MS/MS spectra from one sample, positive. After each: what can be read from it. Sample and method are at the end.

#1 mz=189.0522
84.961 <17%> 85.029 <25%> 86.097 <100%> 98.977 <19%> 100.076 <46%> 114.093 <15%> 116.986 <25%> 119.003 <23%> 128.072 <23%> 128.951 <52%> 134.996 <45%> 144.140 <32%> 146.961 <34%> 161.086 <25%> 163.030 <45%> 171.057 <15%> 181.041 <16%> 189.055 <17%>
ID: Not annotated. tR 0.5 min.

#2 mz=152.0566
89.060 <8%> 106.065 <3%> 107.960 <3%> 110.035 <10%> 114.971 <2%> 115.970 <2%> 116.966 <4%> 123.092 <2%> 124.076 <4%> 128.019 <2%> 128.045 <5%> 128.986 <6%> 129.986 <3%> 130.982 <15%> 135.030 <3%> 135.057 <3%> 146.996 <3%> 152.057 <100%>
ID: Ion formula C5H6N5O+; adduct and structure open. tR 0.5 min.

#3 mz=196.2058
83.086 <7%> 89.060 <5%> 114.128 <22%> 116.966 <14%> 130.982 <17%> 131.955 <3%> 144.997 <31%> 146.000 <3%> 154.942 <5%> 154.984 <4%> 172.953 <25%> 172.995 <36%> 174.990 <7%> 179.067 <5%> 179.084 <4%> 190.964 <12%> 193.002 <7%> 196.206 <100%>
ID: Ion formula C13H26N+; adduct and structure open. This scan alone may not settle the call. Some main peaks are unassigned, so the spectrum may be mixed. tR 0.5 min.

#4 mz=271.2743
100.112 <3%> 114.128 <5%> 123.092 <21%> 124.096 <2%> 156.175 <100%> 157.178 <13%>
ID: C16H35N2O+; most likely C16H34N2O as [M+H]+. No structure assigned. Estimated probability 0.86. tR 0.5 min.

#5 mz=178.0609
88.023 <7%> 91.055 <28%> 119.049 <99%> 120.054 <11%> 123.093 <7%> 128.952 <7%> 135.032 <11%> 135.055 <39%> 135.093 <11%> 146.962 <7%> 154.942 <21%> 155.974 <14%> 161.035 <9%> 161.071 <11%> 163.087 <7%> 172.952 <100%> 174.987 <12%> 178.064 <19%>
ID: Ion formula C8H8N3O2+; adduct and structure open. tR 0.5 min.

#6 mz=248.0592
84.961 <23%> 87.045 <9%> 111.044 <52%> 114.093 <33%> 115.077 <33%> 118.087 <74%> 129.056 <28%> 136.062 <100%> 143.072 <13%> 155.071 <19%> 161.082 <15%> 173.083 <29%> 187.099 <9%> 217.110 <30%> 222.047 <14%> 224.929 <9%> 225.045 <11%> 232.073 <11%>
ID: Candidate ion formulas, none certain: C9H14NO5S+ 0.47. Low-mass fragments fit 118.087 C5H12NO2+, 87.045 C4H7O2+. tR 0.6 min.

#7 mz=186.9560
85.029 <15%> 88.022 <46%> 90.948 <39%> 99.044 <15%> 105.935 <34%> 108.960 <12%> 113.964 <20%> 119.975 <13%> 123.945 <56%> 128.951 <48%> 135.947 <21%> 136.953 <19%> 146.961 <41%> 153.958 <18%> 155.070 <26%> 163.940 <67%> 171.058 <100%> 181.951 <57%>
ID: Likely inorganic or metal-containing ion. Estimated probability 0.80. tR 0.6 min.

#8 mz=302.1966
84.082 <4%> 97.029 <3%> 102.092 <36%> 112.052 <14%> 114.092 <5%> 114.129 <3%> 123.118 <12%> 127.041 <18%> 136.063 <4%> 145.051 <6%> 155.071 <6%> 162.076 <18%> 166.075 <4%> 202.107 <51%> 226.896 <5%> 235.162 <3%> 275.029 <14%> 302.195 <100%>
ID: C15H28NO5+; most likely C15H27NO5 as [M+H]+. No structure assigned. Estimated probability 0.80. tR 0.6 min.
Structure candidates for C15H27NO5 [M+H]+, most likely first: CC1(C)CC(O)CC(C)(C)N1CCOC(=O)CCC(=O)O: 0.52; something else: 0.48

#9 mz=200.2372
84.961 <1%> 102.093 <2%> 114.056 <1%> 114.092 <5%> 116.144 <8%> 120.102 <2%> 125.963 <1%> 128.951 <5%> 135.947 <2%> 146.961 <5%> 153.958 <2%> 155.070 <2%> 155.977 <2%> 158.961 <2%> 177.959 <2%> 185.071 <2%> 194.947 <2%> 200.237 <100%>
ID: Ion formula C13H30N+; adduct and structure open. This scan alone may not settle the call. tR 0.6 min.

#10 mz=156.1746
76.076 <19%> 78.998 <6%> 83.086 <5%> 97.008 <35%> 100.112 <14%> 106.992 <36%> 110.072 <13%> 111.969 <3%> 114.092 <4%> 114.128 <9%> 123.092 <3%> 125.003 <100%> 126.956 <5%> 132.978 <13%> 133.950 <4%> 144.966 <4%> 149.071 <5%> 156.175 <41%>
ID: Ion formula C10H22N+; adduct and structure open. Some main peaks are unassigned, so the spectrum may be mixed. tR 0.6 min.

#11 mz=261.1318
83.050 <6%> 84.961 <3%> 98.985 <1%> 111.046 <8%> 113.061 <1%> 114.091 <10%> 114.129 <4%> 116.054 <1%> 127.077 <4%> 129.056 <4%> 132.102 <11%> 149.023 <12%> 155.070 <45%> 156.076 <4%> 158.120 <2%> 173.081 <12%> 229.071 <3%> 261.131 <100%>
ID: Probably not a sample metabolite as such: magnesium adduct ion, MgC12H19N3O2+. Estimated probability 0.65. tR 0.6 min.

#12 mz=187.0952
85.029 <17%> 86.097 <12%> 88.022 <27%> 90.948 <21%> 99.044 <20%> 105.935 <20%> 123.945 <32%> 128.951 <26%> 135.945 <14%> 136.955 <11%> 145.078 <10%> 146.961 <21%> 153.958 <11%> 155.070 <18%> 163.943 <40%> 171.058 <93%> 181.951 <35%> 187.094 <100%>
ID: Likely inorganic or metal-containing ion. This scan alone may not settle the call. Estimated probability 0.78. tR 0.6 min.

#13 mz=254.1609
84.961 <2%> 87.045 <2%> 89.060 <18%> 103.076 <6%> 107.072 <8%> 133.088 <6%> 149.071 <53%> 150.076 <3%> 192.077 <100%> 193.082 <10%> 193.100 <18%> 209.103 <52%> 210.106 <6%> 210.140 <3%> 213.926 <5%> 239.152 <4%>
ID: Neutral losses: C2H7N to 209.103. Low-mass fragments fit 89.060 C4H9O2+. Often a marker: 89.060 (polyethylene glycol unit); isomers are possible. tR 0.6 min.

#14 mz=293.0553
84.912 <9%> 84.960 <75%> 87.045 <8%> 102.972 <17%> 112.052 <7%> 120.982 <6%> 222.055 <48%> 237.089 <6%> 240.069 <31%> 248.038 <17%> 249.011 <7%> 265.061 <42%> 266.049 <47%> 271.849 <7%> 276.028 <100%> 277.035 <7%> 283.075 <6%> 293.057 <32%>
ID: Probably not a sample metabolite as such: iron adduct ion, FeC10H18N2O3Na+. Estimated probability 0.80. tR 0.7 min.

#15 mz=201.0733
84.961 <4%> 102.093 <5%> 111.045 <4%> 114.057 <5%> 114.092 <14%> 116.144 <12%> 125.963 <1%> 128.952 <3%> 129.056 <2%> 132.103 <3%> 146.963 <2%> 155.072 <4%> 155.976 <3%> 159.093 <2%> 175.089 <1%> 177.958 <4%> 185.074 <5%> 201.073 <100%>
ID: Ion formula probably C7H14NaO5+. This spectrum alone may not be enough to confirm it. tR 0.7 min.

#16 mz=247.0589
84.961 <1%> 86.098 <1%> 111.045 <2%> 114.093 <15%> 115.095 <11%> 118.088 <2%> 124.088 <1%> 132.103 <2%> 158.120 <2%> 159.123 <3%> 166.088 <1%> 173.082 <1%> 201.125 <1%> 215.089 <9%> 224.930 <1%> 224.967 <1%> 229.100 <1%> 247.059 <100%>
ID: Low-mass fragments fit 118.088 C5H12NO2+, 86.098 C5H12N+. tR 0.7 min.

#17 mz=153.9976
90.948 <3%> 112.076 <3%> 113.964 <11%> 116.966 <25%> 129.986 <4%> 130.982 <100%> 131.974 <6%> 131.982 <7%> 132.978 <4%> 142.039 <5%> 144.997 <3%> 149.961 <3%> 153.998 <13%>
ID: Likely inorganic or metal-containing ion. Estimated probability 0.80. tR 0.7 min.

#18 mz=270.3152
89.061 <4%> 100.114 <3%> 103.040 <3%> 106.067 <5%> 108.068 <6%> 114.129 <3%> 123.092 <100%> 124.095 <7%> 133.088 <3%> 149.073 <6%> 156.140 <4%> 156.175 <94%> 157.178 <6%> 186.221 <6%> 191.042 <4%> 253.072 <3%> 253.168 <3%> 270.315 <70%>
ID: Ion formula probably C18H40N+. tR 0.7 min.

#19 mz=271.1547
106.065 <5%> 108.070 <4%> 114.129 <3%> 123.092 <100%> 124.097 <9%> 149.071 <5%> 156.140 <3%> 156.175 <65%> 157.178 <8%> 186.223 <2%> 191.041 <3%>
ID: Ion formula probably C15H19N4O+. Estimated probability 0.70. tR 0.7 min.
Structure candidates for C15H18N4O [M+H]+, most likely first: 1,3-bis(5-amino-2-methylphenyl)urea, Cc1ccc(N)cc1NC(=O)Nc1cc(N)ccc1C: 0.45; 1,3-bis(3-amino-4-methylphenyl)urea, Cc1ccc(NC(=O)Nc2ccc(C)c(N)c2)cc1N: 0.05; 1,3-bis(3-amino-2-methylphenyl)urea, Cc1c(N)cccc1NC(=O)Nc1cccc(N)c1C: 0.03; something else: 0.47

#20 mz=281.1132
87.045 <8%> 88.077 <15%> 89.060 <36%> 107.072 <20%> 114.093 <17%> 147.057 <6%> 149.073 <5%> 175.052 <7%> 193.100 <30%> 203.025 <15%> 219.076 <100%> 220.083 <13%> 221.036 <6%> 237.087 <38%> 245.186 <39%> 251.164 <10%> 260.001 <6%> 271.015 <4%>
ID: Ion formula probably C13H17N2O5+. This scan alone may not settle the call. Estimated probability 0.73. tR 0.7 min.
Structure candidates for C13H18N2O6 [M+H-H2O]+, most likely first: Cc1ccc(NC(=O)OCCO)cc1NC(=O)OCCO: 0.16; something else: 0.84

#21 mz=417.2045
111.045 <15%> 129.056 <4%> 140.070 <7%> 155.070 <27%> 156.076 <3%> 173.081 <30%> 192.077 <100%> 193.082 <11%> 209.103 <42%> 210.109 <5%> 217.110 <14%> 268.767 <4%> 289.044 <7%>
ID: Candidate ion formulas, none certain: C22H29N2O6+ 0.10. tR 0.7 min.

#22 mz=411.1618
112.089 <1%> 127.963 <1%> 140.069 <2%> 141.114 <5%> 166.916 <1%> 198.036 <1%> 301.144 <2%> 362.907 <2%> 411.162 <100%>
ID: Ion formula C18H28NaO9+; adduct and structure open. Another ion of the same compound would help confirm this. tR 0.8 min.

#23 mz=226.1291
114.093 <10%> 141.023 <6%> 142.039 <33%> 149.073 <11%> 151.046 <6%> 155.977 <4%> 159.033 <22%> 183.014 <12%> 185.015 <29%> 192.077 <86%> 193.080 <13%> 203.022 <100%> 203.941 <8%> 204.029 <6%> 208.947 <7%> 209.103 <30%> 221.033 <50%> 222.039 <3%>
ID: Ion formula probably C9H16N5O2+. Some main peaks are unassigned, so the spectrum may be mixed. tR 0.8 min.

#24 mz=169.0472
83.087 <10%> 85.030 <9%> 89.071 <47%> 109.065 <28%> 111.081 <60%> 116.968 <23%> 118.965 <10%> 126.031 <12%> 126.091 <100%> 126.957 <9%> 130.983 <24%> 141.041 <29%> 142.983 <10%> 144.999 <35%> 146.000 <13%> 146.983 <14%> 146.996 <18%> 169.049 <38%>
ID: Low-mass fragments fit 89.071 C3H9N2O+, 85.030 C4H5O2+. tR 0.8 min.

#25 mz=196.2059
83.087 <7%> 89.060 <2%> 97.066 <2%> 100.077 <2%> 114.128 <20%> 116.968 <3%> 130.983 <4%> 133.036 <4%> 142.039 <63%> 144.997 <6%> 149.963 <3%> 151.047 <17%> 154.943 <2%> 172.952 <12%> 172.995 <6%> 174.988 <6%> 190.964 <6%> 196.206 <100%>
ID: Ion formula probably C13H26N+. This scan alone may not settle the call. tR 0.8 min.

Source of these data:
Organism or sample type: Homo sapiens
Mass spectrometer: Q Exactive
Preparation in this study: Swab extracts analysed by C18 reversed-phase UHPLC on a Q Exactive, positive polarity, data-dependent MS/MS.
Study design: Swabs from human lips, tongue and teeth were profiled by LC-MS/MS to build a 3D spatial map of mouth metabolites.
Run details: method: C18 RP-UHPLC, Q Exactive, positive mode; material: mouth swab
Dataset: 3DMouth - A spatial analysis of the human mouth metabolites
Tags: Human, Swab, Mouth, Teeth
MassIVE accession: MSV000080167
